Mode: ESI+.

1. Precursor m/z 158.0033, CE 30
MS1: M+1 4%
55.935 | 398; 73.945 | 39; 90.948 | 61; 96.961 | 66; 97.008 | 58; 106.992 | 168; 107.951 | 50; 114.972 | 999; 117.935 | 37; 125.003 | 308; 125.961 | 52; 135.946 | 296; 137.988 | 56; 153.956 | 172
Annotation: Reads as inorganic or metal-containing ion. Eluted at 2.2 min.

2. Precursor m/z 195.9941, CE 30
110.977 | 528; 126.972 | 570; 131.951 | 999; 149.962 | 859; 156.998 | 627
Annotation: Reads as inorganic or metal-containing ion. Eluted at 2.2 min.

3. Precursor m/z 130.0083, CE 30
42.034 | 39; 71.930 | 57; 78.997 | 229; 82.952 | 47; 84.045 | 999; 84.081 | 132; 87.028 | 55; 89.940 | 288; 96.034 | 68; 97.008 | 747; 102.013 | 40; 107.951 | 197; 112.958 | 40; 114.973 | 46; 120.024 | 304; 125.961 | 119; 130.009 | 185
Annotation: Reads as aluminium adduct ion (AlC3H5NO3+). The spectrum may be mixed. Eluted at 2.2 min.

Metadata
Mass spectrometer: Thermo Orbitrap Exploris 120
Material: sterilized milk culture
Method: positive ion mode
Group: thermophile
Strain: isolate BR2
Treatment: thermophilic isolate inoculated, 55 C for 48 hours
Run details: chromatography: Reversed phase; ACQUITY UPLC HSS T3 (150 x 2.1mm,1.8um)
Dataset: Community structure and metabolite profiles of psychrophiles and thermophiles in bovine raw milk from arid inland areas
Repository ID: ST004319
